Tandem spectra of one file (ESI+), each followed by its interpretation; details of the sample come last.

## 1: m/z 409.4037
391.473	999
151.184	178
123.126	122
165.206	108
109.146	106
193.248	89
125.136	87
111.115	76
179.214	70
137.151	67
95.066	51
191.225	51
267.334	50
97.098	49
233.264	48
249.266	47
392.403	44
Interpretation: Composition C27H53O2+; not identified further. This scan alone may not settle the call. Some main peaks are unassigned, so the spectrum may be mixed. Elutes at 2226 s.

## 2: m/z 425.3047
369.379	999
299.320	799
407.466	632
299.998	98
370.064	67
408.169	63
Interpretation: Composition C28H41O3+; not identified further. This scan alone may not settle the call. Some main peaks are unassigned, so the spectrum may be mixed. Elutes at 2232 s.

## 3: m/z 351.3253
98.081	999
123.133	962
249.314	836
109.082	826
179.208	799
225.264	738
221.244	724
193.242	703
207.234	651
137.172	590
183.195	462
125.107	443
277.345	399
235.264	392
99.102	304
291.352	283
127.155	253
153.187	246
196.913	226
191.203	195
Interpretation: Tentative composition C23H43O2+. This scan alone may not settle the call. Some main peaks are unassigned, so the spectrum may be mixed. Elutes at 2234 s.

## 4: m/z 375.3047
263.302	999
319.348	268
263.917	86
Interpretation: Tentative composition C28H39+. This scan alone may not settle the call. Some main peaks are unassigned, so the spectrum may be mixed. Elutes at 2242 s.

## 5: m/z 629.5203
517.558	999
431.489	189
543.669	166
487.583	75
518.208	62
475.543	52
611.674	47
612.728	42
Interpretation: Likely inorganic or metal-containing ion. This scan alone may not settle the call. Elutes at 2243 s.

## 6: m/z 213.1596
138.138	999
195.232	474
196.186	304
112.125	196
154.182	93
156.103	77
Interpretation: Composition C11H21N2O2+; not identified further. This scan alone may not settle the call. Some main peaks are unassigned, so the spectrum may be mixed. Elutes at 2248 s.

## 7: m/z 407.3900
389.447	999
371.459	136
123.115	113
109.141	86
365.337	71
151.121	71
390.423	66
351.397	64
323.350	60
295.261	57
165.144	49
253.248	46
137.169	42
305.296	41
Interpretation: Composition C27H51O2+; not identified further. This scan alone may not settle the call. Some main peaks are unassigned, so the spectrum may be mixed. Elutes at 2251 s.

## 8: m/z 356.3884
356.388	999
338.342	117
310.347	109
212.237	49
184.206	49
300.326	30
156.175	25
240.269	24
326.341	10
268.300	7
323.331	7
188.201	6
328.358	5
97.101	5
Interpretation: Tentative composition C23H50NO+. Elutes at 2252 s.
Annotated peaks: 97.101: C7H13+ | 156.175: C10H22N+ | 184.206: C12H26N+ | 188.201: C11H26NO+ | 212.237: C14H30N+ | 240.269: C16H34N+ | 268.300: C18H38N+ (C5H12O lost) | 300.326: C19H42NO+ (C4H8 lost) | 310.347: C21H44N+ (C2H6O lost) | 326.341: C21H44NO+ (C2H6 lost) | 328.358: C21H46NO+ (C2H4 lost) | 356.388: precursor

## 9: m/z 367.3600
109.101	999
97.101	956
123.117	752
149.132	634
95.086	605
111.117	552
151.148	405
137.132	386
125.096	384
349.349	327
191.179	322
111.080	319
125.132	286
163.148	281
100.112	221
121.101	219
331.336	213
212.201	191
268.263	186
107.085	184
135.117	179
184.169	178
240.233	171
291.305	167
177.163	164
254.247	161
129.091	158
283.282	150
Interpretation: Neutral losses: H2O to 349.349. Small ions: 163.148 C12H19+, 151.148 C11H19+, 149.132 C11H17+, 137.132 C10H17+, 135.117 C10H15+, 125.132 C9H17+, 123.117 C9H15+, 121.101 C9H13+, 111.117 C8H15+, 109.101 C8H13+, 107.085 C8H11+, 100.112 C6H14N+, 97.101 C7H13+, 95.086 C7H11+. Elutes at 2253 s.

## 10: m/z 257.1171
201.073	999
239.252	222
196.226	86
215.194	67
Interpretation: Tentative composition C16H17O3+. This scan alone may not settle the call. Some main peaks are unassigned, so the spectrum may be mixed. Elutes at 2255 s.

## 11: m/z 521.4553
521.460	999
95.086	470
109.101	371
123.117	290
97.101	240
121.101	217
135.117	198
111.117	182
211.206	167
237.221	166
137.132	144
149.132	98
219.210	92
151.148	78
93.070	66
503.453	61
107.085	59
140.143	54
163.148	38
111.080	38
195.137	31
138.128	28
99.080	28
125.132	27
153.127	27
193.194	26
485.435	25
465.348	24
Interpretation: Small ions: 163.148 C12H19+, 151.148 C11H19+, 149.132 C11H17+, 140.143 C9H18N+, 138.128 C9H16N+, 137.132 C10H17+, 135.117 C10H15+, 125.132 C9H17+, 123.117 C9H15+, 121.101 C9H13+, 111.117 C8H15+, 109.101 C8H13+, 107.085 C8H11+, 97.101 C7H13+, 95.086 C7H11+, 93.070 C7H9+. Elutes at 2256 s.

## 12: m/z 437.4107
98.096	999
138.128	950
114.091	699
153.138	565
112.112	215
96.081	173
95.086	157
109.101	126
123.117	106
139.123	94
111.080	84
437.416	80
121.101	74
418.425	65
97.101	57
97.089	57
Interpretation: Tentative composition C27H53N2O2+. Elutes at 2262 s.
Annotated peaks: 95.086: C7H11+ | 96.081: C6H10N+ | 97.101: C7H13+ | 98.096: C6H12N+ | 109.101: C8H13+ | 111.080: C7H11O+ | 112.112: C7H14N+ | 114.091: C6H12NO+ | 121.101: C9H13+ | 123.117: C9H15+ | 138.128: C9H16N+ | 139.123: C8H15N2+ | 153.138: C9H17N2+

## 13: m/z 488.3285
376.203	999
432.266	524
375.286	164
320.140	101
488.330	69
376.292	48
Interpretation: Ion C29H47NO3P+, likely [M+H]+ of C29H46NO3P; structure open. Likely class: Benzene and substituted derivatives. Elutes at 2263 s.
Annotated peaks: 320.140: C17H23NO3P+ | 376.203: C21H31NO3P+ | 432.266: C25H39NO3P+ (C4H8 lost) | 488.330: precursor
Candidates for C29H46NO3P [M+H]+, with the chance of each: CC(C)(C)c1cc(Nc2cc(C(C)(C)C)cc(C(C)(C)C)c2OP(C)(=O)O)cc(C(C)(C)C)c1: 0.10 | other: 0.90

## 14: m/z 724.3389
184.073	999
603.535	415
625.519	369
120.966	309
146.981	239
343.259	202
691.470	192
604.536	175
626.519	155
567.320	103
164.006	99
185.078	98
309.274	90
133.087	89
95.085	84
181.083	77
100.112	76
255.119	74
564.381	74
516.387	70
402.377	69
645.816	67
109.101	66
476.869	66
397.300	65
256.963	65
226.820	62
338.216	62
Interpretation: Small ions: 109.101 C8H13+, 100.112 C6H14N+, 95.085 C7H11+. Elutes at 2266 s.

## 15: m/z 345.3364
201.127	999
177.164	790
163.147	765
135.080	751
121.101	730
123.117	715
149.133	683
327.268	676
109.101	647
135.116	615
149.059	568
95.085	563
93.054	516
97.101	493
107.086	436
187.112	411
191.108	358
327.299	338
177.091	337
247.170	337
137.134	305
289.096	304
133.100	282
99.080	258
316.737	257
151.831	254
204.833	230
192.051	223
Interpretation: Tentative composition C21H45O3+. This scan alone may not settle the call. Elutes at 2278 s.
Annotated peaks: 93.054: C3H9O3+ | 95.085: C7H11+ | 97.101: C7H13+ | 99.080: C6H11O+ | 107.086: C8H11+ | 109.101: C8H13+ | 121.101: C9H13+ | 123.117: C9H15+ | 135.116: C10H15+ | 149.133: C11H17+ | 163.147: C12H19+ | 177.164: C13H21+

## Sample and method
Source: Homo sapiens
Acquired on: LTQ Orbitrap Velos
Preparation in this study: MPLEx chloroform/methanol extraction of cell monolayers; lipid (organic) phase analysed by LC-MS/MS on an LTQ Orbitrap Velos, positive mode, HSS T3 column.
Study design: Lipidomics of primary human airway epithelial cells infected with icMERS-CoV or mock-infected, sampled over a 0-48 h time course. The study asks how the host lipid profile changes during coronavirus infection.
Material: primary human airway epithelial cells
Method: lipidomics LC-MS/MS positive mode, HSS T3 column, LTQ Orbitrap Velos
Treatment: mock infection
Time: 36 h
Title: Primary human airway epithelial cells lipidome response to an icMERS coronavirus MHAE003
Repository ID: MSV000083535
